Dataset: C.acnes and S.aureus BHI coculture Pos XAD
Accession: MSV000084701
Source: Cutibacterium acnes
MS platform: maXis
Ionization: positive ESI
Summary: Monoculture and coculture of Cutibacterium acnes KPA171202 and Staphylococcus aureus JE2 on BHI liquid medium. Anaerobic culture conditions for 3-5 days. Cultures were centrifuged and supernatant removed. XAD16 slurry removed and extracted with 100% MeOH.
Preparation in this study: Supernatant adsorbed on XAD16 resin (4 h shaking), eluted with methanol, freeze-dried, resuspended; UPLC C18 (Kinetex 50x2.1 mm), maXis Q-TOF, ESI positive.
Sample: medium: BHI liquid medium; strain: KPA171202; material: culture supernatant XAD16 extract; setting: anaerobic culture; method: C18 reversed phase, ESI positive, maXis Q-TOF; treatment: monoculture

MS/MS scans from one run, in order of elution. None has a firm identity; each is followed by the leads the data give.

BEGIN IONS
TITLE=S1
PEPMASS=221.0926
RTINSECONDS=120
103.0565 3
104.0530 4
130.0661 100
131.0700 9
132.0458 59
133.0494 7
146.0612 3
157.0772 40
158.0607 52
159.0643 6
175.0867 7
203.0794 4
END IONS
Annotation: Best ion formula, uncertain: C11H13N2O3+. A better scan would help confirm this.

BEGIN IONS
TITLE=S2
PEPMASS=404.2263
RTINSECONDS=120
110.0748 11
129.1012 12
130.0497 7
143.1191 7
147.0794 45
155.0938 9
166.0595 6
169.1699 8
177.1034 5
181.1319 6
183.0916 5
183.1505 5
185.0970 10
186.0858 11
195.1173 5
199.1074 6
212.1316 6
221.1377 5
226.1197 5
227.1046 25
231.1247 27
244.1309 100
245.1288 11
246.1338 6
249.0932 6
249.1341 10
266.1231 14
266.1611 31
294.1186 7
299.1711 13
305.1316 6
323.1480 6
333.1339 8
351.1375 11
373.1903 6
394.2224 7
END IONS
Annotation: By mass alone: 169.1699 C10H21N2+, 130.0497 C5H8NO3+.

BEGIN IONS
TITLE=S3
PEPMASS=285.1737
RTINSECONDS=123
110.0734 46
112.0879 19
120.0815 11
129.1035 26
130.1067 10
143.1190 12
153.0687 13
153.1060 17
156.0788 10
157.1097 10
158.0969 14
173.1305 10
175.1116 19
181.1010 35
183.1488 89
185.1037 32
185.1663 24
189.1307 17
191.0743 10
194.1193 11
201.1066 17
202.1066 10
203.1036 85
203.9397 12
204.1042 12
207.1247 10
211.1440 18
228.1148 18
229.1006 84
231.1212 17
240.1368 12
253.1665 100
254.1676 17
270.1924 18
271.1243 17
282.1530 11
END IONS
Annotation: No confident match or formula.

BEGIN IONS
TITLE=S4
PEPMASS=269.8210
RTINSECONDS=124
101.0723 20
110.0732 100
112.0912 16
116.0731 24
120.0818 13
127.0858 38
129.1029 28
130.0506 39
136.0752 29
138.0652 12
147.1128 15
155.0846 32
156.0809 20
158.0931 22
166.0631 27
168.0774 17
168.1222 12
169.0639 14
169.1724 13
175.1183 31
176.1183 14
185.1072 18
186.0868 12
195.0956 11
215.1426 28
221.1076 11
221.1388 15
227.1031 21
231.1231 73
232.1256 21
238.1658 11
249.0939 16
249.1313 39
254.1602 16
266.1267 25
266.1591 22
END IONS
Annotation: No confident match or formula.

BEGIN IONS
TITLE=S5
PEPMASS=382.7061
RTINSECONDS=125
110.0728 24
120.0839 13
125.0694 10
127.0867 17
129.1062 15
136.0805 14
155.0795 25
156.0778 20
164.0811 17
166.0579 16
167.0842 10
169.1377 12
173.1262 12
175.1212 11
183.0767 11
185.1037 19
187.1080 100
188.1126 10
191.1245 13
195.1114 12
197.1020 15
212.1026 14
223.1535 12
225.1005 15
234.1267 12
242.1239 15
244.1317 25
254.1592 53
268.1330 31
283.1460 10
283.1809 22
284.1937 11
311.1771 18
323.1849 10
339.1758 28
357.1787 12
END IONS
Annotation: By mass alone: 127.0867 C6H11N2O+.

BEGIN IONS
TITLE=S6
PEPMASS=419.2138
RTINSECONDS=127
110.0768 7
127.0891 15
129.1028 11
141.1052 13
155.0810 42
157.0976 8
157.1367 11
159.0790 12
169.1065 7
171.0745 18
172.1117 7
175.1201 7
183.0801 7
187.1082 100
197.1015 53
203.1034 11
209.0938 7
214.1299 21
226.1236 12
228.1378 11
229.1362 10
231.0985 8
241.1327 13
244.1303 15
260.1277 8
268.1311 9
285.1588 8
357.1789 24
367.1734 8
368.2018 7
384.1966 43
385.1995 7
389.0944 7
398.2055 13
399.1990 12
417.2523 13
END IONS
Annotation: By mass alone: 172.1117 C12H14N+, 129.1028 C6H13N2O+.

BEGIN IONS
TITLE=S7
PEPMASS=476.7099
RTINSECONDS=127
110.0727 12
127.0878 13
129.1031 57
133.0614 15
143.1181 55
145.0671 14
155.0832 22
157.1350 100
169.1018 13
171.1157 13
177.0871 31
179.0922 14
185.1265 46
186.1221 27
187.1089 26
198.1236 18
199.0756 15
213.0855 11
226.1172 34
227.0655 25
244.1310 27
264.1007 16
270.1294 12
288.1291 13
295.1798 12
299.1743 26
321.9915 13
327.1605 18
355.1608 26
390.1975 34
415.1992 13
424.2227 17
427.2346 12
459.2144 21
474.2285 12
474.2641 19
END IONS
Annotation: By mass alone: 171.1157 C13H15+, 143.1181 C7H15N2O+.

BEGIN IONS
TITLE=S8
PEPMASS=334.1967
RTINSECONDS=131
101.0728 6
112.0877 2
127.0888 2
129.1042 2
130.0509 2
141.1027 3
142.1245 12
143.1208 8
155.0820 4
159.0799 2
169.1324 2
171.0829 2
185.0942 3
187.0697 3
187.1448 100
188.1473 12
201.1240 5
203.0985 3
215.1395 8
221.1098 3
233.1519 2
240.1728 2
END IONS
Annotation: Composition C14H28N3O6+; not identified further. A better scan would help confirm this.

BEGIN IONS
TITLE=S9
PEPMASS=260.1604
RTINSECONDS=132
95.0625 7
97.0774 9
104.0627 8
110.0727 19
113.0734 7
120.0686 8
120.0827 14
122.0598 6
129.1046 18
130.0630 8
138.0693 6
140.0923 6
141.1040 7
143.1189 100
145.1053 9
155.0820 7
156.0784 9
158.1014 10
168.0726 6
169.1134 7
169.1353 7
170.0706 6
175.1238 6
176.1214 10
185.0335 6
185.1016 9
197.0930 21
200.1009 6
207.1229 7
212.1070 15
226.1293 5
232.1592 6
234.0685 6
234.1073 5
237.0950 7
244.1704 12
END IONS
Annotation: Best ion formula, uncertain: C11H22N3O4+. A better scan would help confirm this.

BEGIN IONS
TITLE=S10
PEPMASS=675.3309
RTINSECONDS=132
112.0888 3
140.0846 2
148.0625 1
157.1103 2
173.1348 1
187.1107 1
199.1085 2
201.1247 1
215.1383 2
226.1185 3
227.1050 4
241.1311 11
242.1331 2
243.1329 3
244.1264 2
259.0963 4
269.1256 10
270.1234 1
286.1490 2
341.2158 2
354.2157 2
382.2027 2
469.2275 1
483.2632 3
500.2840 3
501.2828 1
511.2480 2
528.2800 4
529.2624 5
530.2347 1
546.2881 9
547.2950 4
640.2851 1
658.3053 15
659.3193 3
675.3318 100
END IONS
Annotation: Ion C27H47N8O12+, likely [M+H]+ of C27H46N8O12; structure open.
Candidates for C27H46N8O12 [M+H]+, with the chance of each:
16% CC(C)CC(NC(=O)C(CCC(=O)O)NC(=O)C(N)CCCN=C(N)N)C(=O)NC(CCC(=O)O)C(=O)NC(CCC(=O)O)C(=O)O
5% CCC(C)C(NC(=O)C(CCC(=O)O)NC(=O)C(N)CCCNC(=N)N)C(=O)NC(CCC(=O)O)C(=O)NC(CCC(=O)O)C(=O)O (in silico)
79% not listed
Annotated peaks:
m/z 187.1107 C13H15O+
m/z 199.1085 C12H13N3+•
m/z 215.1383 C10H19N2O3+
m/z 226.1185 C10H16N3O3+
m/z 227.1050 C15H15O2+
m/z 244.1264 C8H16N6O3+•
m/z 269.1256 C12H13N8+
m/z 270.1234 C15H16N3O2+
m/z 354.2157 C21H28N3O2+
m/z 382.2027 C12H28N7O7+
m/z 501.2828 C25H37N6O5+ (loss of C2H10N2O7)
m/z 658.3053 C27H44N7O12+ (loss of NH3)
m/z 675.3318 C27H47N8O12+ precursor

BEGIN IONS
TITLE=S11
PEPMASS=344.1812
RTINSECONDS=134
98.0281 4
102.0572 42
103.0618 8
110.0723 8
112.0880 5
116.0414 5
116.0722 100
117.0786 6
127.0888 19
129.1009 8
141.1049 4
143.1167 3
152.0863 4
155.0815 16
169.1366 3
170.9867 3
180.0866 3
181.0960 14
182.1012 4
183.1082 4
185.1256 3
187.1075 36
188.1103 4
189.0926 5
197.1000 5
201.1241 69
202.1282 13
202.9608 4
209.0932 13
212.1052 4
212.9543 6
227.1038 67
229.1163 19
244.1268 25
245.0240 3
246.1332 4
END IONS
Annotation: Best ion formula, uncertain: C15H26N3O6+.
Annotated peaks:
m/z 129.1009 C6H13N2O+
m/z 155.0815 C7H11N2O2+ (loss of C8H15NO4)
m/z 181.0960 C9H13N2O2+ (loss of C6H13NO4)
m/z 187.1075 C8H15N2O3+ (loss of C7H11NO3)
m/z 201.1241 C12H15N3+•
m/z 209.0932 C13H11N3+•
m/z 212.1052 C14H14NO+ (loss of CH12N2O5)
m/z 227.1038 C13H13N3O+•
m/z 229.1163 C10H17N2O4+ (loss of C5H9NO2)
m/z 244.1268 C10H18N3O4+ (loss of C5H8O2)

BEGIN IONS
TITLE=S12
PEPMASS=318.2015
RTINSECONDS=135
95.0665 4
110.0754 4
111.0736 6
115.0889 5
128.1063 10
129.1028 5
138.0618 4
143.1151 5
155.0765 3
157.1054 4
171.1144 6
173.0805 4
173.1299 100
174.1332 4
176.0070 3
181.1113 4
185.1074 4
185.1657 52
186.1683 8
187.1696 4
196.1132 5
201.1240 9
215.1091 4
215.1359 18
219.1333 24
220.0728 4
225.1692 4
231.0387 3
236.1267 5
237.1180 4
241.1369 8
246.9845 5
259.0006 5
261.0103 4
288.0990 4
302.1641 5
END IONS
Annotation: Best ion formula, uncertain: C14H28N3O5+.

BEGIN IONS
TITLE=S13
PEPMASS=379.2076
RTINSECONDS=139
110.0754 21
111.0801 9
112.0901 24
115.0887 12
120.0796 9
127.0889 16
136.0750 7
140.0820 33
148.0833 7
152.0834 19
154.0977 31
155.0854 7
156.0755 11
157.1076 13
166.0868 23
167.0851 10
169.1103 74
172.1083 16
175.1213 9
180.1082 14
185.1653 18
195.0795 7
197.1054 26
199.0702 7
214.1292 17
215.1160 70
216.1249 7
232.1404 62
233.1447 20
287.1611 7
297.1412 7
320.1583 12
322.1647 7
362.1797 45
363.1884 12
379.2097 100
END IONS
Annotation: Composition C17H27N6O4+; not identified further. Likely class: Polypeptides.
Annotated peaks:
m/z 120.0796 C8H10N+
m/z 136.0750 C8H10NO+
m/z 140.0820 C6H10N3O+
m/z 152.0834 C9H12O2+•
m/z 154.0977 C7H12N3O+
m/z 155.0854 C12H11+
m/z 156.0755 C6H10N3O2+
m/z 157.1076 C6H13N4O+
m/z 167.0851 C13H11+
m/z 172.1083 C7H14N3O2+
m/z 175.1213 C11H15N2+
m/z 185.1653 C10H21N2O+ (loss of C7H6N4O3)
m/z 197.1054 C13H13N2+ (loss of C4H14N4O4)
m/z 199.0702 C8H11N2O4+ (loss of C9H16N4)
m/z 214.1292 C8H16N5O2+ (loss of C9H11NO2)
m/z 232.1404 C8H18N5O3+ (loss of C9H9NO)
m/z 287.1611 C14H19N6O+ (loss of C3H8O3)
m/z 297.1412 C12H19N5O4+•
m/z 320.1583 C16H22N3O4+ (loss of CH5N3)
m/z 362.1797 C17H24N5O4+ (loss of NH3)
m/z 363.1884 C17H25N5O4+•
m/z 379.2097 C17H27N6O4+ precursor

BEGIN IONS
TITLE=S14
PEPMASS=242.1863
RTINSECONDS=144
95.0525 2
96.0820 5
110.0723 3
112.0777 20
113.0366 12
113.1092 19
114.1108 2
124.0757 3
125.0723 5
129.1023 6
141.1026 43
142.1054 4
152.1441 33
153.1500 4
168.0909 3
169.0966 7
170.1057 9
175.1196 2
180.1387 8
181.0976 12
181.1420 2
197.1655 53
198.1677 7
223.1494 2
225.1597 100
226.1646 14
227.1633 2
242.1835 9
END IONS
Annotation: Composition C12H24N3O2+; not identified further. A better scan would help confirm this.

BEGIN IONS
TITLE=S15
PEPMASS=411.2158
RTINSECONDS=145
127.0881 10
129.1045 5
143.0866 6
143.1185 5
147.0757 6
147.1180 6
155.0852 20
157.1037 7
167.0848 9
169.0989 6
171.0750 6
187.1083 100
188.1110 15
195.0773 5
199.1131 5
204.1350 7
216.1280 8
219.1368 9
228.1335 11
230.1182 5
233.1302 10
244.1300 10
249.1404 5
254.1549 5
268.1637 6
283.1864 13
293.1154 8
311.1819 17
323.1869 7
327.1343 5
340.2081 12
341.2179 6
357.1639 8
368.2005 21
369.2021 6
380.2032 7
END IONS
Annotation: By mass alone: 155.0852 C12H11+, 147.0757 C5H11N2O3+.
